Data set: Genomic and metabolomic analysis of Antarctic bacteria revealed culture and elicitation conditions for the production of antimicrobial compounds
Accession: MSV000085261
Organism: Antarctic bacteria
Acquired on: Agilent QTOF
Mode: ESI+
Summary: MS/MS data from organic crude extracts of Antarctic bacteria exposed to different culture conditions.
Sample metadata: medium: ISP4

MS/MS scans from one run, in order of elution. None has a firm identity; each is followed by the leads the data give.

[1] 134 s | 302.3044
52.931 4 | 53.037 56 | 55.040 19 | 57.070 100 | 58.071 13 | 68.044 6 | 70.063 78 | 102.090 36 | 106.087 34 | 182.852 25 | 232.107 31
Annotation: Main product ions: 57.070 C4H9+, 53.037 C4H5+. Ion C18H40NO2+, likely [M+H]+ of C18H39NO2; structure open.
Possible structures (probability): 2,2'-(Tetradecylimino)diethanol, CCCCCCCCCCCCCCN(CCO)CCO as [M+H]+ (0.20); ethyl hexadecanoate, CCCCCCCCCCCCCCCC(=O)OCC as [M+NH4]+ (0.06); not listed (0.74)

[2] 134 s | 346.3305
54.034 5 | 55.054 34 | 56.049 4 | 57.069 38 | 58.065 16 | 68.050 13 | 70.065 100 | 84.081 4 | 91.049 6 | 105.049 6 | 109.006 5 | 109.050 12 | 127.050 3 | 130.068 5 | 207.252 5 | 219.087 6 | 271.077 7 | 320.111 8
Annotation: Peaks explained: 70.065 C4H8N+, 57.069 C4H9+, 55.054 C4H7+. Ion C20H44NO3+, likely [M+H]+ of C20H43NO3; structure open.
Possible structures for C20H43NO3 [M+H]+ (probability): 2-[2-(2-hydroxyethoxy)ethyl-tetradecylamino]ethanol, CCCCCCCCCCCCCCN(CCO)CCOCCO (0.43); 2-[2-hydroxyethyl(2-tetradecoxyethyl)amino]ethanol, CCCCCCCCCCCCCCOCCN(CCO)CCO (0.13); not listed (0.44)

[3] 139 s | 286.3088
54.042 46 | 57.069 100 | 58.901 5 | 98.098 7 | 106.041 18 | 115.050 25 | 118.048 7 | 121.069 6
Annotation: Ion formula probably C18H40NO+. A better scan would help confirm this.

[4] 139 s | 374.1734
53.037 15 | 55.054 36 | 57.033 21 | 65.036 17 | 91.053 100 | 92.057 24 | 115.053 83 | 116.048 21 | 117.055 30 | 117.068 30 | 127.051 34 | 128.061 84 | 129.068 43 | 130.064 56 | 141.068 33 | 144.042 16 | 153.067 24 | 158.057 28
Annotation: Fragments with one fitting formula: 57.033 C3H5O+, 55.054 C4H7+. No formula scored well. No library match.

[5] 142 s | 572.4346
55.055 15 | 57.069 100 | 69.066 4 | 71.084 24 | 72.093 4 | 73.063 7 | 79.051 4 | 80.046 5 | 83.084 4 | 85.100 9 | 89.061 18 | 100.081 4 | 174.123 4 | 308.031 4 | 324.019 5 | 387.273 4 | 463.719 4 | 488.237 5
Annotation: Fragments: 71.084 C5H11+, 57.069 C4H9+. Tentatively CCCCCCCCCCOCCOCCOCCOCCOCCOCCOCCOCCOCCO or a related isomer (C28H58O10, [M+NH4]+).
Possible structures for C28H58O10 [M+NH4]+ (probability): CCCCCCCCCCOCCOCCOCCOCCOCCOCCOCCOCCOCCO (0.54); not listed (0.46)

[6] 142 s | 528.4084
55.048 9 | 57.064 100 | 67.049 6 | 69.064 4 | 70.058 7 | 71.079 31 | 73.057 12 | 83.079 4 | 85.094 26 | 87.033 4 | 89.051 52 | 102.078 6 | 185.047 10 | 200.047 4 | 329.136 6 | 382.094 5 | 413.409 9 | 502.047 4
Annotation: Ion formula probably C26H58NO9+. A better scan would help confirm this. Much of the strong signal is not assigned to this ion.

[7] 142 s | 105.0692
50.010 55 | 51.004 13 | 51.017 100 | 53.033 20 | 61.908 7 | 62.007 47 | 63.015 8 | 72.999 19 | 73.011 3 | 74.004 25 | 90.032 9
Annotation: The ion is C8H9+. Much of the strong signal is not assigned to this ion.

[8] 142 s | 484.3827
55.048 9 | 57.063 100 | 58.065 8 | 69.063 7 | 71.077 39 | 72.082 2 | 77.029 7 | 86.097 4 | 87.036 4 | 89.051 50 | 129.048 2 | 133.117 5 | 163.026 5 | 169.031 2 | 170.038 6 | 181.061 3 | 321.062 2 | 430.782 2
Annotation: Ion formula probably C24H54NO8+. A better scan would help confirm this. Much of the strong signal is not assigned to this ion.

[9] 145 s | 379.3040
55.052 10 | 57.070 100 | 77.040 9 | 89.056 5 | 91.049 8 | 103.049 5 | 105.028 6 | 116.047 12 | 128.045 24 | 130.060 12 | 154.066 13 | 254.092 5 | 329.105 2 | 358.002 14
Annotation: Ion formula probably C20H43O6+. This ion alone may not settle the call.

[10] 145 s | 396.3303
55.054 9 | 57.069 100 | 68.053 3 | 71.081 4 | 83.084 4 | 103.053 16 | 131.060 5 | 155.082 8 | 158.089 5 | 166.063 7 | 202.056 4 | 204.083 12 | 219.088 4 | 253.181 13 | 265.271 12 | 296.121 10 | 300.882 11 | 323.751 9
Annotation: Ion C20H46NO6+, likely [M+NH4]+ of C20H42O6; structure open. A better scan would help confirm this.
Possible structures for C20H42O6 [M+NH4]+ (probability): 2-[2-[2-[2-(2-decoxyethoxy)ethoxy]ethoxy]ethoxy]ethanol, CCCCCCCCCCOCCOCCOCCOCCOCCO (0.27); CCCCCCC(C)CCOCCOCCOCCOCCOCCO (0.04); not listed (0.69)

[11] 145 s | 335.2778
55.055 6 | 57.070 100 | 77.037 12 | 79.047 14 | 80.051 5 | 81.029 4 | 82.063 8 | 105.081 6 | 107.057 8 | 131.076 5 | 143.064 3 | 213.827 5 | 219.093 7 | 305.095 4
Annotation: Ion C18H39O5+, likely [M+H]+ of C18H38O5; structure open. A better scan would help confirm this.
Possible structures for C18H38O5 [M+H]+ (probability): 2-[2-[2-(2-decoxyethoxy)ethoxy]ethoxy]ethanol, CCCCCCCCCCOCCOCCOCCOCCO (0.42); 2-[2-[2-[2-(3-methylnonoxy)ethoxy]ethoxy]ethoxy]ethanol, CCCCCCC(C)CCOCCOCCOCCOCCO (0.05); not listed (0.53)

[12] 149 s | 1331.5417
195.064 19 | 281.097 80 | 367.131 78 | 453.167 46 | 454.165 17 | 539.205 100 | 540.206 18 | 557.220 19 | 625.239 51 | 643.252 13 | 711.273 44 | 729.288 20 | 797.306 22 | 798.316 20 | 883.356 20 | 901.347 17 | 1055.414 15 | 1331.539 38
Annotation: Ion formula probably C60H92NaO31+.

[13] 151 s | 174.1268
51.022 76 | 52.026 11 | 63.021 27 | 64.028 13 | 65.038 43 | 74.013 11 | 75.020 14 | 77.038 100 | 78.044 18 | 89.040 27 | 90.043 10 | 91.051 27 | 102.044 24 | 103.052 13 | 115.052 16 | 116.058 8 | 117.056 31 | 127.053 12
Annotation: Ion C12H16N+, likely [M+H]+ of C12H15N; structure open. A better scan would help confirm this.
Possible structures for C12H15N [M+H]+ (probability): MPTP, CN1CC=C(c2ccccc2)CC1 (0.12); 2,2,4-Trimethyl-1,2-dihydroquinoline, CC1=CC(C)(C)Nc2ccccc21 (0.03); 2-(4-butylphenyl)acetonitrile, CCCCc1ccc(CC#N)cc1 (0.03); not listed (0.82)

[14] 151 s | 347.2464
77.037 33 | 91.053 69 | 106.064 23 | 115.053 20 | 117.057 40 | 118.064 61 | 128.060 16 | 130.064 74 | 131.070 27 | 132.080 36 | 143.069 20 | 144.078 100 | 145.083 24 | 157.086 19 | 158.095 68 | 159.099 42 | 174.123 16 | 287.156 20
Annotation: Ion formula probably C24H31N2+.
Possible structures for C24H30N2 [M+H]+ (probability): CC1=CC(C)(C)Nc2ccc(C3(C)CC(C)(C)Nc4ccccc43)cc21 (0.16); not listed (0.84)

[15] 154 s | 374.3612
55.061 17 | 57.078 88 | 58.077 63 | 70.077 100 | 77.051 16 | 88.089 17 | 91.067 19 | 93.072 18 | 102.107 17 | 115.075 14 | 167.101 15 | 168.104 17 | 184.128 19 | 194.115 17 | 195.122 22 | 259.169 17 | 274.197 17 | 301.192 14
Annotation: Ion formula probably C22H48NO3+. This ion alone may not settle the call. Much of the strong signal is not assigned to this ion.

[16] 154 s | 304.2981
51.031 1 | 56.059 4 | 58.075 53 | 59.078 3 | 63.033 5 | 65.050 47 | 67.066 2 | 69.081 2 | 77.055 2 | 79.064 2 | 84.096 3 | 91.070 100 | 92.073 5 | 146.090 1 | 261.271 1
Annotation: The ion is C21H38N+. Much of the strong signal is not assigned to this ion.

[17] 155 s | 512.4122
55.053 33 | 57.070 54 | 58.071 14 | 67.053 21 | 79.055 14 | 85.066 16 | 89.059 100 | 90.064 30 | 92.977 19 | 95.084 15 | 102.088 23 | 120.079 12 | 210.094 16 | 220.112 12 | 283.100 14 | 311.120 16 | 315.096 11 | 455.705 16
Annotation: Tentatively Dodecylheptaglycol, CCCCCCCCCCCCOCCOCCOCCOCCOCCOCCOCCO or a related isomer (C26H54O8, [M+NH4]+). A better scan would help confirm this.
Possible structures for C26H54O8 [M+NH4]+ (probability): Dodecylheptaglycol, CCCCCCCCCCCCOCCOCCOCCOCCOCCOCCOCCO (0.66); not listed (0.34)

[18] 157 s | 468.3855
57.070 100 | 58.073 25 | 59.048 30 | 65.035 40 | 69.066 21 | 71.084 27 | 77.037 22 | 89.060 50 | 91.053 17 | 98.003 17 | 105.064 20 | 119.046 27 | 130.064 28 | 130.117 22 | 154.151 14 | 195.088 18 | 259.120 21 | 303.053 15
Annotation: Ion formula probably C24H54NO7+. A better scan would help confirm this. Much of the strong signal is not assigned to this ion.

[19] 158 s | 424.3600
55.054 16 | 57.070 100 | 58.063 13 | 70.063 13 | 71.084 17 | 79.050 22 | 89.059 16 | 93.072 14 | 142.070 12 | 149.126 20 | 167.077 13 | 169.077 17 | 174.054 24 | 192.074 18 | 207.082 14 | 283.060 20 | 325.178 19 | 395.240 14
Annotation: The ion is C22H50NO6+. A better scan would help confirm this. Much of the strong signal is not assigned to this ion.

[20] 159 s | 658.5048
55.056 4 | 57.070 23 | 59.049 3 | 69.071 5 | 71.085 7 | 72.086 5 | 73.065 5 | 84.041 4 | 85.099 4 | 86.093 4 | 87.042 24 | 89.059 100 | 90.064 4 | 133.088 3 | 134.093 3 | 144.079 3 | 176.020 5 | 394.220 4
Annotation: Ion C33H72NO11+, likely [M+NH4]+ of C33H68O11; structure open. A better scan would help confirm this.
Possible structures for C33H68O11 [M+NH4]+ (probability): C13-Alcohol-10-ethoxylate, CCCCCCCCCCCCCOCCOCCOCCOCCOCCOCCOCCOCCOCCOCCO (0.42); CC(C)CCCCCCCCCCOCCOCCOCCOCCOCCOCCOCCOCCOCCOCCO (0.04); not listed (0.54)

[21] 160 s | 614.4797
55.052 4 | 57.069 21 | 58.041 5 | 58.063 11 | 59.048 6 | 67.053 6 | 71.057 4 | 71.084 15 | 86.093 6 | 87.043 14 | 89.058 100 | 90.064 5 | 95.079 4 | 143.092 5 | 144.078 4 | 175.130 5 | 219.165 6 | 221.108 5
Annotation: Fragments: 89.058 C4H9O2+, 71.084 C5H11+, 57.069 C4H9+. Ion formula probably C31H68NO10+.
Possible structures for C31H64O10 [M+NH4]+ (probability): CCCCCCCCCCCCCOCCOCCOCCOCCOCCOCCOCCOCCOCCO (0.43); not listed (0.57)

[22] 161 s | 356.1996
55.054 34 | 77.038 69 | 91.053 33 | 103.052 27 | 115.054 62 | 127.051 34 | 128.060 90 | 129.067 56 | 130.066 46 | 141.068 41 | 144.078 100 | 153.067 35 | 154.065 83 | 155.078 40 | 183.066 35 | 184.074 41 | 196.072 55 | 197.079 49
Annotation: Fragments with one fitting formula: 115.054 C9H7+, 77.038 C6H5+, 55.054 C4H7+. No formula scored well. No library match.

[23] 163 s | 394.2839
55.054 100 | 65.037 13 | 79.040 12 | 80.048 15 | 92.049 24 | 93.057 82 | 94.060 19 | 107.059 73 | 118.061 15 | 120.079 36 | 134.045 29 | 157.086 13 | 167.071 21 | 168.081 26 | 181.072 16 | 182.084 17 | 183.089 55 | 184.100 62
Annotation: Fragments with one fitting formula: 55.054 C4H7+. No formula scored well. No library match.

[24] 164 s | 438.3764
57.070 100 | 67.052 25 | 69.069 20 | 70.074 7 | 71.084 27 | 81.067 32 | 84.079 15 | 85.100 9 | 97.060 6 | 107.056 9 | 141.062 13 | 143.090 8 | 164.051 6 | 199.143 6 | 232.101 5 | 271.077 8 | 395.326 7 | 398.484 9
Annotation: Ion C23H52NO6+, likely [M+NH4]+ of C23H48O6; structure open. Class: Organooxygen compounds. A better scan would help confirm this.
Possible structures for C23H48O6 [M+NH4]+ (probability): 2-[2-[2-[2-(2-tridecoxyethoxy)ethoxy]ethoxy]ethoxy]ethanol, CCCCCCCCCCCCCOCCOCCOCCOCCOCCO (0.21); not listed (0.79)

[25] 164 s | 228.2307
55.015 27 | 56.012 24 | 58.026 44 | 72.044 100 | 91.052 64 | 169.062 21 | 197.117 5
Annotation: The ion is C14H30NO+. A better scan would help confirm this. Much of the strong signal is not assigned to this ion.
